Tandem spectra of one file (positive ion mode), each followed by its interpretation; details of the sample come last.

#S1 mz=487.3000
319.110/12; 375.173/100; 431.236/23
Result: [M+H]+ of C29H43O4P; best candidate, uncertain: CC(C)(C)c1cc2c(c(C(C)(C)C)c1)OP(=O)(O)Oc1c(cc(C(C)(C)C)cc1C(C)(C)C)C2. Likely class: Organic phosphoric acids and derivatives. Confidence 0.52. tR 335 s.
Candidates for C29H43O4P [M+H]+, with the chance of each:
CC(C)(C)c1cc2c(c(C(C)(C)C)c1)OP(=O)(O)Oc1c(cc(C(C)(C)C)cc1C(C)(C)C)C2: 52%
CC(C)(C)c1ccc2c(C(C)(C)C)c1Cc1c(C(C)(C)C)ccc(c1C(C)(C)C)OP(=O)(O)O2: 4%
COP1(=O)Oc2c(cc(C(C)(C)C)cc2C(C)(C)C)-c2cc(C(C)(C)C)cc(C(C)(C)C)c2O1: 4%
CC(C)(C)c1cc2c(c(C(C)(C)C)c1)Cc1c(cc(C(C)(C)C)cc1C(C)(C)C)OP(=O)(O)O2: 4%
something else: 36%
Fragment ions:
431.236 = C25H36O4P+ (loss of C4H8)
375.173 = C21H28O4P+ (loss of C8H16)
319.110 = C17H20O4P+ (loss of C12H24)

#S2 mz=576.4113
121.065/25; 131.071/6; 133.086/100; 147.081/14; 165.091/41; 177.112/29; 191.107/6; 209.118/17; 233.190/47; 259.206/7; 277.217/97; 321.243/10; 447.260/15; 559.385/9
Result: [M+NH4]+ of C30H54O9; best candidate, uncertain: Anapoe-X-114, CC(C)(C)CC(C)(C)c1ccc(OCCOCCOCCOCCOCCOCCOCCOCCO)cc1. Likely class: Benzene and substituted derivatives. Confidence 0.61. tR 350 s.
Candidates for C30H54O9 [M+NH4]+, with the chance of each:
Anapoe-X-114, CC(C)(C)CC(C)(C)c1ccc(OCCOCCOCCOCCOCCOCCOCCOCCO)cc1: 61%
something else: 39%
Fragment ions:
559.385 = C30H55O9+ (loss of NH3)
447.260 = C22H39O9+ (loss of C8H19N)
277.217 = C18H29O2+
259.206 = C18H27O+
233.190 = C16H25O+
209.118 = C12H17O3+
191.107 = C12H15O2+
177.112 = C8H17O4+
165.091 = C10H13O2+
147.081 = C10H11O+
133.086 = C6H13O3+
131.071 = C6H11O3+
121.065 = C8H9O+

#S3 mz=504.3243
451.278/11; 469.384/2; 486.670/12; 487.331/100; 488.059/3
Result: Tentative composition C29H47NO4P+. This ion alone may not settle the call. Much of the strong signal is not assigned to this ion. tR 355 s.

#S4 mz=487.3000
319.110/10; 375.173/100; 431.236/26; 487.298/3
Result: [M+H]+ of C29H43O4P; best candidate, uncertain: CC(C)(C)c1cc2c(c(C(C)(C)C)c1)OP(=O)(O)Oc1c(cc(C(C)(C)C)cc1C(C)(C)C)C2. Likely class: Organic phosphoric acids and derivatives. Confidence 0.52. tR 365 s.
Candidates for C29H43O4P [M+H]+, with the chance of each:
CC(C)(C)c1cc2c(c(C(C)(C)C)c1)OP(=O)(O)Oc1c(cc(C(C)(C)C)cc1C(C)(C)C)C2: 52%
CC(C)(C)c1ccc2c(C(C)(C)C)c1Cc1c(C(C)(C)C)ccc(c1C(C)(C)C)OP(=O)(O)O2: 4%
COP1(=O)Oc2c(cc(C(C)(C)C)cc2C(C)(C)C)-c2cc(C(C)(C)C)cc(C(C)(C)C)c2O1: 4%
CC(C)(C)c1cc2c(c(C(C)(C)C)c1)Cc1c(cc(C(C)(C)C)cc1C(C)(C)C)OP(=O)(O)O2: 4%
something else: 36%
Fragment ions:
487.298 = C29H44O4P+ (precursor)
431.236 = C25H36O4P+ (loss of C4H8)
375.173 = C21H28O4P+ (loss of C8H16)
319.110 = C17H20O4P+ (loss of C12H24)

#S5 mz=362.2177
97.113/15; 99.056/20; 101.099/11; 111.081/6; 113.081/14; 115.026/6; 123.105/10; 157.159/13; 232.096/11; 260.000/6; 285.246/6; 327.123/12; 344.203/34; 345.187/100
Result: Composition C17H32NO7+; not identified further. A better scan would help confirm this. tR 374 s.

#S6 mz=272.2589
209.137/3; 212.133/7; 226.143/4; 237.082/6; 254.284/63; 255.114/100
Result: Composition C16H34NO2+; not identified further. tR 346 s.

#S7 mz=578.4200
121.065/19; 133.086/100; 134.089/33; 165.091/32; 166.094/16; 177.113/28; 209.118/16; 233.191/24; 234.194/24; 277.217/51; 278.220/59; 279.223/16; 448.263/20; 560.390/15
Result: By mass alone: 133.086 C6H13O3+, 121.065 C8H9O+. Commonly read as 133.086 (polyethylene glycol unit), though other structures fit. Formula: undetermined. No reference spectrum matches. tR 354 s.

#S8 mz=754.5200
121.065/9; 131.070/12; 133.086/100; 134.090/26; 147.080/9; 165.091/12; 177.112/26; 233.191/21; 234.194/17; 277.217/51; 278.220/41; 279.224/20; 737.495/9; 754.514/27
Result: Tentative composition C38H74NO13+. What was isolated is the M+2 isotope of that ion. Confidence 0.61. tR 335 s.

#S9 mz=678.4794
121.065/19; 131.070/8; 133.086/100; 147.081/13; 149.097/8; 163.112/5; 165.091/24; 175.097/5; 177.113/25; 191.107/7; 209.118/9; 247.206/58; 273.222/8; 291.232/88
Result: [M+NH4]+ of C35H64O11; a weak lead is CCCCCCCCCc1ccc(OCCOCCOCCOCCOCCOCCOCCOCCOCCOCCO)cc1 or something close to it. Confidence 0.53. tR 388 s.
Candidates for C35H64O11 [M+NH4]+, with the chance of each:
CCCCCCCCCc1ccc(OCCOCCOCCOCCOCCOCCOCCOCCOCCOCCO)cc1: 34%
CC(C)CC(C)CC(C)c1ccc(OCCOCCOCCOCCOCCOCCOCCOCCOCCOCCO)cc1: 6%
CCC(C)CCC(CC)c1ccc(OCCOCCOCCOCCOCCOCCOCCOCCOCCOCCO)cc1: 6%
CCCCCCC(C)(C)c1ccc(OCCOCCOCCOCCOCCOCCOCCOCCOCCOCCO)cc1: 4%
CC(C)CCCCCCc1ccc(OCCOCCOCCOCCOCCOCCOCCOCCOCCOCCO)cc1: 3%
something else: 47%
Fragment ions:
291.232 = C19H31O2+
273.222 = C19H29O+
247.206 = C17H27O+
209.118 = C12H17O3+
191.107 = C12H15O2+
177.113 = C8H17O4+
175.097 = C8H15O4+
165.091 = C10H13O2+
163.112 = C11H15O+
149.097 = C10H13O+
147.081 = C10H11O+
133.086 = C6H13O3+
131.070 = C6H11O3+
121.065 = C8H9O+

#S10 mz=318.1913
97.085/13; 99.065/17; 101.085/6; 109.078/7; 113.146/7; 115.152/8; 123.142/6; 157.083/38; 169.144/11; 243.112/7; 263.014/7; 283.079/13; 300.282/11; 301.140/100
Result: Composition C15H28NO6+; not identified further. A better scan would help confirm this. Much of the strong signal is not assigned to this ion. tR 331 s.

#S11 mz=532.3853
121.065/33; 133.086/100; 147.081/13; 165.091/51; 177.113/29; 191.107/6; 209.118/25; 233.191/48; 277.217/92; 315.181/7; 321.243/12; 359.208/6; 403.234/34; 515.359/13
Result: [M+NH4]+ of C28H50O8, probably CC(C)(C)CC(C)(C)c1ccc(OCCOCCOCCOCCOCCOCCOCCO)cc1. Likely class: Benzene and substituted derivatives. Confidence 0.73. tR 355 s.
Candidates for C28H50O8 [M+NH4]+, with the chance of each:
CC(C)(C)CC(C)(C)c1ccc(OCCOCCOCCOCCOCCOCCOCCO)cc1: 73%
something else: 27%
Fragment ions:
515.359 = C28H51O8+ (loss of NH3)
403.234 = C20H35O8+ (loss of C8H19N)
359.208 = C18H31O7+ (loss of C10H23NO)
315.181 = C16H27O6+
277.217 = C18H29O2+
233.191 = C16H25O+
209.118 = C12H17O3+
191.107 = C12H15O2+
165.091 = C10H13O2+
147.081 = C10H11O+
121.065 = C8H9O+

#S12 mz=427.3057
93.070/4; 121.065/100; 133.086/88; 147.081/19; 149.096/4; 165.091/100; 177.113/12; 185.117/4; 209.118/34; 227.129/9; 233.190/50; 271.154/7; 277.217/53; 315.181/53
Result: [M+H]+ of C24H42O6; best candidate, uncertain: CC(C)(C)CC(C)(C)c1ccc(OCCOCCOCCOCCOCCO)cc1. Likely class: Benzene and substituted derivatives. Confidence 0.69. tR 371 s.
Candidates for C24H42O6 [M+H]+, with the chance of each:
CC(C)(C)CC(C)(C)c1ccc(OCCOCCOCCOCCOCCO)cc1: 69%
CCCCCC(C)(C)c1ccc(OCCOCCOCCOCCOCCO)cc1: 4%
something else: 27%
Fragment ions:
315.181 = C16H27O6+ (loss of C8H16)
277.217 = C18H29O2+ (loss of C6H14O4)
271.154 = C14H23O5+ (loss of C10H20O)
233.190 = C16H25O+ (loss of C8H18O5)
227.129 = C12H19O4+
209.118 = C12H17O3+
165.091 = C10H13O2+
147.081 = C10H11O+
121.065 = C8H9O+
93.070 = C7H9+

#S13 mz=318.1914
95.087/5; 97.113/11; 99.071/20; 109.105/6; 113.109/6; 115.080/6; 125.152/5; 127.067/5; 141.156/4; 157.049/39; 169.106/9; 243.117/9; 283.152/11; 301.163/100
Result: Tentative composition C15H28NO6+. A better scan would help confirm this. Confidence 0.82. tR 390 s.
Fragment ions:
301.163 = C15H25O6+ (loss of NH3)

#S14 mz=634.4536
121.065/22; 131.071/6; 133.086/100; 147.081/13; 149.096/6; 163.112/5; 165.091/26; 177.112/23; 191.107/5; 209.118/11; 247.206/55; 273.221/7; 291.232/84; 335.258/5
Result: [M+NH4]+ of C33H60O10; best candidate, uncertain: Nonoxynol-9, CCCCCCCCCc1ccc(OCCOCCOCCOCCOCCOCCOCCOCCOCCO)cc1. Likely class: Phenol ethers. Confidence 0.52. tR 391 s.
Candidates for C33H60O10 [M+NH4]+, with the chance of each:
Nonoxynol-9, CCCCCCCCCc1ccc(OCCOCCOCCOCCOCCOCCOCCOCCOCCO)cc1: 52%
CCC(C)CCC(CC)c1ccc(OCCOCCOCCOCCOCCOCCOCCOCCOCCO)cc1: 7%
CCC(C)CC(C)(CC)c1ccc(OCCOCCOCCOCCOCCOCCOCCOCCOCCO)cc1: 6%
CCCCCCC(C)(C)c1ccc(OCCOCCOCCOCCOCCOCCOCCOCCOCCO)cc1: 5%
something else: 30%
Fragment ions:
335.258 = C21H35O3+
291.232 = C19H31O2+
273.221 = C19H29O+
247.206 = C17H27O+
209.118 = C12H17O3+
191.107 = C12H15O2+
177.112 = C8H17O4+
165.091 = C10H13O2+
163.112 = C11H15O+
149.096 = C10H13O+
147.081 = C10H11O+
133.086 = C6H13O3+
131.071 = C6H11O3+
121.065 = C8H9O+

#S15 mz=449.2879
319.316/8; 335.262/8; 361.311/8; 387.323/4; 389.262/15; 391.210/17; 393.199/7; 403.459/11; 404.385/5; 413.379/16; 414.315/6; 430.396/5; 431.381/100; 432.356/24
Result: Composition C24H42NaO6+; not identified further. This ion alone may not settle the call. tR 379 s.

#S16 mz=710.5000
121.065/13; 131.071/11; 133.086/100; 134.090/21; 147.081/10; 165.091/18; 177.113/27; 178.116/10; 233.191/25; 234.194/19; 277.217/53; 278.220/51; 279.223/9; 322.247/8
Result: By mass alone: 133.086 C6H13O3+, 131.071 C6H11O3+, 121.065 C8H9O+. Commonly read as 133.086 (polyethylene glycol unit), though other structures fit. Formula: undetermined. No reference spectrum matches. tR 338 s.

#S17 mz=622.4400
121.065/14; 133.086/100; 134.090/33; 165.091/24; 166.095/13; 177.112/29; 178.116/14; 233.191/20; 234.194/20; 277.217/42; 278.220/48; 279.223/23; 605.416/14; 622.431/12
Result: Neutral losses: NH3 to 605.416. By mass alone: 133.086 C6H13O3+, 121.065 C8H9O+. Commonly read as 133.086 (polyethylene glycol unit), though other structures fit. Formula: undetermined. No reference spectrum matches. tR 348 s.

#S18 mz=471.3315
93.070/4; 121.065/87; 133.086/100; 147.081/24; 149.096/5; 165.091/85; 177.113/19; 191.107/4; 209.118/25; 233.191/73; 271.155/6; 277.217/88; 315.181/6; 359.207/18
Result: [M+H]+ of C26H46O7; best candidate, uncertain: CC(C)(C)CC(C)(C)c1ccc(OCCOCCOCCOCCOCCOCCO)cc1. Likely class: Benzene and substituted derivatives. Confidence 0.67. tR 368 s.
Candidates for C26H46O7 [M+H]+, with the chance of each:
CC(C)(C)CC(C)(C)c1ccc(OCCOCCOCCOCCOCCOCCO)cc1: 67%
something else: 33%
Fragment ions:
359.207 = C18H31O7+ (loss of C8H16)
315.181 = C16H27O6+ (loss of C10H20O)
277.217 = C18H29O2+ (loss of C8H18O5)
271.155 = C14H23O5+
233.191 = C16H25O+
209.118 = C12H17O3+
191.107 = C12H15O2+
165.091 = C10H13O2+
149.096 = C10H13O+
147.081 = C10H11O+
121.065 = C8H9O+

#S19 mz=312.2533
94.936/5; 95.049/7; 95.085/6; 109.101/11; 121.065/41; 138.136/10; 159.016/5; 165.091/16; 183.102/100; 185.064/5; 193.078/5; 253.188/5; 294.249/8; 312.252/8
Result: [M+NH4]+ of C18H30O3, probably NP-40, CC(C)(C)CC(C)(C)c1ccc(OCCOCCO)cc1. Confidence 0.74. tR 395 s.
Candidates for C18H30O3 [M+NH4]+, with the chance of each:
NP-40, CC(C)(C)CC(C)(C)c1ccc(OCCOCCO)cc1: 74%
something else: 26%
Fragment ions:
312.252 = C18H34NO3+ (precursor)
183.102 = C10H15O3+ (loss of C8H19N)
165.091 = C10H13O2+ (loss of C8H21NO)
121.065 = C8H9O+ (loss of C10H25NO2)
109.101 = C8H13+
95.085 = C7H11+
95.049 = C6H7O+

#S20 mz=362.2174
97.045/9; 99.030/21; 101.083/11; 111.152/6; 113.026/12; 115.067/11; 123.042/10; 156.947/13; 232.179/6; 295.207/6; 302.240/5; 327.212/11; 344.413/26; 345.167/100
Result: Composition C17H32NO7+; not identified further. A better scan would help confirm this. tR 340 s.

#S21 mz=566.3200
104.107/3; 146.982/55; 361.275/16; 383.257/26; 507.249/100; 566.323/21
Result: Likely the lipid LPC 20:4 (C28H50NO7P, [M+Na]+). Confidence 0.85. tR 394 s.
Fragment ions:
566.323 = C28H50NNaO7P+ (precursor)
507.249 = C25H41NaO7P+ (loss of C3H9N)
361.275 = C23H37O3+
146.982 = C2H5NaO4P+

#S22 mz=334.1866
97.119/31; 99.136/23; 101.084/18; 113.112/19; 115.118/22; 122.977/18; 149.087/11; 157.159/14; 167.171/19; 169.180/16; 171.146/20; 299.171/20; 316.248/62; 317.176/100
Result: Tentative composition C15H28NO7+. A better scan would help confirm this. Much of the strong signal is not assigned to this ion. tR 380 s.

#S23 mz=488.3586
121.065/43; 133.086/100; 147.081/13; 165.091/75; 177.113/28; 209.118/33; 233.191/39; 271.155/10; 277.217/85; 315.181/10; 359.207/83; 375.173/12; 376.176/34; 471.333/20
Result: [M+NH4]+ of C26H46O7, probably CC(C)(C)CC(C)(C)c1ccc(OCCOCCOCCOCCOCCOCCO)cc1. Likely class: Benzene and substituted derivatives. Confidence 0.73. tR 364 s.
Candidates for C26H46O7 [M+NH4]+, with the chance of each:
CC(C)(C)CC(C)(C)c1ccc(OCCOCCOCCOCCOCCOCCO)cc1: 73%
something else: 27%
Fragment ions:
471.333 = C26H47O7+ (loss of NH3)
359.207 = C18H31O7+ (loss of C8H19N)
315.181 = C16H27O6+ (loss of C10H23NO)
271.155 = C14H23O5+
233.191 = C16H25O+
209.118 = C12H17O3+
165.091 = C10H13O2+
147.081 = C10H11O+
121.065 = C8H9O+

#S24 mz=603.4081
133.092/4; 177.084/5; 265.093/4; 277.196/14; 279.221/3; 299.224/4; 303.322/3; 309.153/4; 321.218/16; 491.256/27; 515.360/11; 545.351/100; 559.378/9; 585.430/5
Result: Tentative composition C32H59O10+. This ion alone may not settle the call. Much of the strong signal is not assigned to this ion. tR 352 s.

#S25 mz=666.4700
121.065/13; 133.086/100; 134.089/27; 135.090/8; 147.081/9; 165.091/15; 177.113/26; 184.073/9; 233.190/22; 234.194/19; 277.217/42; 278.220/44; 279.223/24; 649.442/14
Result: Ion C34H66NO11+, likely [M+NH4]+ of C34H62O11; structure open. What was isolated is the M+2 isotope of that ion. Confidence 0.83. tR 342 s.

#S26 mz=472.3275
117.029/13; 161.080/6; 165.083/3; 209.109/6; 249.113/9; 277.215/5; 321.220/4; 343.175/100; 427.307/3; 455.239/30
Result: Ion C25H46NO7+, likely [M+NH4]+ of C25H42O7; structure open. A better scan would help confirm this. Confidence 0.92. tR 392 s.
Candidates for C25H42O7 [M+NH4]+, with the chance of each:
COC(=O)COCCOCCOCCOCCOc1ccc(C(C)(C)CC(C)(C)C)cc1 (in silico): 19%
CCCCCCCCc1ccc(OCCOCCOCCOCCOCC(=O)OC)cc1: 4%
something else: 77%
Fragment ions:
343.175 = C17H27O7+ (loss of C8H19N)
249.113 = C14H17O4+

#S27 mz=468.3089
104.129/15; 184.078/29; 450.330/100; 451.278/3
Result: Composition C22H47NO7P+; not identified further. Much of the strong signal is not assigned to this ion. tR 374 s.

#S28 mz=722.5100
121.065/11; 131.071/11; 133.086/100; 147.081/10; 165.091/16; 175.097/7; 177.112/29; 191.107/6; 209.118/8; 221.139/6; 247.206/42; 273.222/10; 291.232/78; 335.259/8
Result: [M+NH4]+ of C37H68O12; a weak lead is CCCCCCCCCc1ccc(OCCOCCOCCOCCOCCOCCOCCOCCOCCOCCOCCO)cc1 or something close to it. Confidence 0.53. tR 383 s.
Candidates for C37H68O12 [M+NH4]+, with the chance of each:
CCCCCCCCCc1ccc(OCCOCCOCCOCCOCCOCCOCCOCCOCCOCCOCCO)cc1: 39%
CCCCCCC(C)(C)c1ccc(OCCOCCOCCOCCOCCOCCOCCOCCOCCOCCOCCO)cc1: 5%
CCC(C)CCC(CC)c1ccc(OCCOCCOCCOCCOCCOCCOCCOCCOCCOCCOCCO)cc1: 5%
CCCCCC(C)(CC)c1ccc(OCCOCCOCCOCCOCCOCCOCCOCCOCCOCCOCCO)cc1: 4%
something else: 47%
Fragment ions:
335.259 = C21H35O3+
291.232 = C19H31O2+
273.222 = C19H29O+
247.206 = C17H27O+
221.139 = C10H21O5+
209.118 = C12H17O3+
191.107 = C12H15O2+
177.112 = C8H17O4+
175.097 = C8H15O4+
165.091 = C10H13O2+
147.081 = C10H11O+
133.086 = C6H13O3+
131.071 = C6H11O3+
121.065 = C8H9O+

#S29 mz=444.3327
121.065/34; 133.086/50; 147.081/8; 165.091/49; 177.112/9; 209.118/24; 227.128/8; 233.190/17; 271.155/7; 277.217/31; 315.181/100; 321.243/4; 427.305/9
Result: [M+NH4]+ of C24H42O6, probably CC(C)(C)CC(C)(C)c1ccc(OCCOCCOCCOCCOCCO)cc1. Likely class: Benzene and substituted derivatives. Confidence 0.71. tR 378 s.
Candidates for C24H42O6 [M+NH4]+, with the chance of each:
CC(C)(C)CC(C)(C)c1ccc(OCCOCCOCCOCCOCCO)cc1: 71%
CCCCCC(C)(C)c1ccc(OCCOCCOCCOCCOCCO)cc1: 4%
something else: 25%
Fragment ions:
427.305 = C24H43O6+ (loss of NH3)
315.181 = C16H27O6+ (loss of C8H19N)
271.155 = C14H23O5+ (loss of C10H23NO)
233.190 = C16H25O+
227.128 = C12H19O4+
209.118 = C12H17O3+
165.091 = C10H13O2+
147.081 = C10H11O+
121.065 = C8H9O+

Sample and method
Instrument: LTQ Velos ETD
Preparation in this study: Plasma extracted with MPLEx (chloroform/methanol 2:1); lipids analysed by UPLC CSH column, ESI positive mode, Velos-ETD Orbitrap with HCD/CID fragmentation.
Method: LC-MS/MS lipidomics, positive mode
Run type: pooled QC
Data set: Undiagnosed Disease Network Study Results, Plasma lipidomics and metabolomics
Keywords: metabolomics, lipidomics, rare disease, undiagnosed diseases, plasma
